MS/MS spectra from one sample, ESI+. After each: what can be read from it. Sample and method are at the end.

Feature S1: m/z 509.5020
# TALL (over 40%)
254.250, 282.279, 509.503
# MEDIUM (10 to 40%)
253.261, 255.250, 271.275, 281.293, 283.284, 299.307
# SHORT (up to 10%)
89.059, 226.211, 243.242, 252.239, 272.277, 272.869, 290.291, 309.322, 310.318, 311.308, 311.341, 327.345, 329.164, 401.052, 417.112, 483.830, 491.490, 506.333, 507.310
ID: Best ion formula, uncertain: C32H65N2O2+. This scan alone may not settle the call. tR 9.7 min.

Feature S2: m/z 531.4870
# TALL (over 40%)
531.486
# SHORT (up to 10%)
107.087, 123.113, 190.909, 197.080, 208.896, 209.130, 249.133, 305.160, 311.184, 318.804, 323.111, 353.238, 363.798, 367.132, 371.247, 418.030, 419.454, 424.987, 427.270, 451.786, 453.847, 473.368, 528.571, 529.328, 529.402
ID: Ion formula C32H64N2NaO2+; adduct and structure open. This ion alone may not settle the call. tR 9.7 min.

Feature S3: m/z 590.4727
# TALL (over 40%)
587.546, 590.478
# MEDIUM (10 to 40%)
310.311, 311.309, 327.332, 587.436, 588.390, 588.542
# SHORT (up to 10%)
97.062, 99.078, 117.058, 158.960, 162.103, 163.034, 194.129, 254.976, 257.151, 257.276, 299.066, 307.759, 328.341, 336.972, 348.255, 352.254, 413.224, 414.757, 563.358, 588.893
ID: Best ion formula, uncertain: C34H65NNaO5+. This ion alone may not settle the call. tR 9.7 min.

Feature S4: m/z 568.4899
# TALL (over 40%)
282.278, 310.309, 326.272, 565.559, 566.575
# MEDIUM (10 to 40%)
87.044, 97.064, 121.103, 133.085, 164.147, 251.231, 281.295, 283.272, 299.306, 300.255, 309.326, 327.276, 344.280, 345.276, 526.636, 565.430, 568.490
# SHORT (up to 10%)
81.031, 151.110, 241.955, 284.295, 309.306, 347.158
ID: Best ion formula, uncertain: C34H66NO5+. This scan alone may not settle the call. tR 9.7 min.

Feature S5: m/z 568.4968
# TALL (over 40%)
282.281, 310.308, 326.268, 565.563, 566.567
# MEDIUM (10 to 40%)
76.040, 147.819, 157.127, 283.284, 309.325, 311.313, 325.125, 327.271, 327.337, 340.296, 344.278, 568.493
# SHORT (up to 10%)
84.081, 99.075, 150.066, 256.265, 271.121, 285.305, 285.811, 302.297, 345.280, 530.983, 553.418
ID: Best ion formula, uncertain: C34H66NO5+. This scan alone may not settle the call. tR 9.7 min.

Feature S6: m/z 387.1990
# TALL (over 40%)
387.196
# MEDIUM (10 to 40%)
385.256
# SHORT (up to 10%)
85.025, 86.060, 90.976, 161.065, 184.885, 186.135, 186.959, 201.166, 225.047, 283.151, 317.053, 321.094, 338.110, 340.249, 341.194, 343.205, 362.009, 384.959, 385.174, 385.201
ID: Precursor loses CH2O2 to 341.194. Small ions: 86.060 C4H8NO+. tR 9.8 min.

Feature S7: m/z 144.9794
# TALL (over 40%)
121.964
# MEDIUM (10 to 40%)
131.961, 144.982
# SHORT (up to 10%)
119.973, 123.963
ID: Likely inorganic or metal-containing ion. tR 9.9 min.

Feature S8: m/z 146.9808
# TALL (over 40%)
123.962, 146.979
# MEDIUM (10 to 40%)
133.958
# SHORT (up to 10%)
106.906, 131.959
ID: Likely inorganic or metal-containing ion. tR 9.9 min.

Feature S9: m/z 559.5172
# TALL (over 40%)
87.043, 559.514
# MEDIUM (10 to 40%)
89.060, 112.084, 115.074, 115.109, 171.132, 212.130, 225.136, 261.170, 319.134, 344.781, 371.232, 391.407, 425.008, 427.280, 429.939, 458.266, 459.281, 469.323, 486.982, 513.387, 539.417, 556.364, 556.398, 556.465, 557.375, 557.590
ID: Small ions: 89.060 C4H9O2+, 87.043 C4H7O2+. Commonly read as 89.060 (polyethylene glycol unit), though other structures fit. tR 9.9 min.

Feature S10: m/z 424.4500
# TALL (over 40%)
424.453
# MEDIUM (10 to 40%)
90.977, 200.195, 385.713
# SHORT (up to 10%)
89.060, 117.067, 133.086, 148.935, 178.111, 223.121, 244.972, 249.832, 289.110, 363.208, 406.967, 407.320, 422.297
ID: Best ion formula, uncertain: C28H58NO+. This scan alone may not settle the call. tR 10.0 min.

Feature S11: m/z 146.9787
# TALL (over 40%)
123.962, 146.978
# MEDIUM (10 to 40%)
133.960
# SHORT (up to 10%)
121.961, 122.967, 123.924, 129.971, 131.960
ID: Likely inorganic or metal-containing ion. tR 10.1 min.

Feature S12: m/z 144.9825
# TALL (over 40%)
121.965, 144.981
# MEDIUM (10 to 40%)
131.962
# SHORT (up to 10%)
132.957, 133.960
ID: Likely inorganic or metal-containing ion. tR 10.1 min.

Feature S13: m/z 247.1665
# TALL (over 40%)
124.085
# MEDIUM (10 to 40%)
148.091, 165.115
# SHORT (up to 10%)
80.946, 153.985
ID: Best ion formula, uncertain: C12H19N6+. This scan alone may not settle the call. Much of the strong signal is not assigned to this ion. tR 10.1 min.

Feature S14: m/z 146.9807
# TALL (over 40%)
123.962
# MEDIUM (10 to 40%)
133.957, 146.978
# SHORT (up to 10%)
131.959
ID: Likely inorganic or metal-containing ion. tR 10.3 min.

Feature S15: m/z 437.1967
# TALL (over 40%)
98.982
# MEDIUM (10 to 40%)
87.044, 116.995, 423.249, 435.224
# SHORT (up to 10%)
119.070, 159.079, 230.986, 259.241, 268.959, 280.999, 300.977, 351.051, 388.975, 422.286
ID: Tentative formulas, best first: C22H30KN4O3+ (score 0.59, explains 46%). The first would be C22H30N4O3 as [M+K]+. Assuming C22H30KN4O3+: peaks explained: 119.070 C5H11O3+, 116.995 C2H6KO3+, 87.044 C4H7O2+. tR 10.3 min.

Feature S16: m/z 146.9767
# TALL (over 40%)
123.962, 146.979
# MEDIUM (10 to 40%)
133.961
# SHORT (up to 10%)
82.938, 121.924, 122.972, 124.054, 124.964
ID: Likely inorganic or metal-containing ion. tR 10.3 min.

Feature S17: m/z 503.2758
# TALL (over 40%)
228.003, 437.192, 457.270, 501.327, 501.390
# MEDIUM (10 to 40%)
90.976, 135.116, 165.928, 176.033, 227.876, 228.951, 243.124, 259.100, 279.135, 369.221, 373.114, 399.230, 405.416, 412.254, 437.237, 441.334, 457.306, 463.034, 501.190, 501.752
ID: Precursor loses CH2O2 to 457.270. Small ions: 135.116 C10H15+. tR 10.3 min.

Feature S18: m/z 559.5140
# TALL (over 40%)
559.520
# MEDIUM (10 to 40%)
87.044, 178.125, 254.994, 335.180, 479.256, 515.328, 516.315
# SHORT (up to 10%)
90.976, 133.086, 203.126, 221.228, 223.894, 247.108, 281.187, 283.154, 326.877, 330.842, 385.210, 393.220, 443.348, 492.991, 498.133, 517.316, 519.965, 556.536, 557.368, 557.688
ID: Best ion formula, uncertain: C34H68N2NaO2+. This ion alone may not settle the call. tR 10.4 min.

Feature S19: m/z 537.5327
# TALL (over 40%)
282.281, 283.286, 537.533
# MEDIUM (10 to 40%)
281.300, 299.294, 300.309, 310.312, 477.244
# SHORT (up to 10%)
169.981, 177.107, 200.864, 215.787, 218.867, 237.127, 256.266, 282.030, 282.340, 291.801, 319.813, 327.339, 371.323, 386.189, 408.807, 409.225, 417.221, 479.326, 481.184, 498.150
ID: Best ion formula, uncertain: C34H69N2O2+. This scan alone may not settle the call. tR 10.4 min.

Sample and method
Organism or sample type: Homo sapiens
Instrument: maXis impact HD
Study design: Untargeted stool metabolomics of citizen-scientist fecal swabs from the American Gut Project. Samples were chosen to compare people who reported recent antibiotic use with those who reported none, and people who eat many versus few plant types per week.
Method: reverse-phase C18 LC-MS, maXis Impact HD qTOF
Material: stool (fecal swab)
Extract: 90% ethanol-water
Study: American Gut Phase 1 - Metabolomics
Accession: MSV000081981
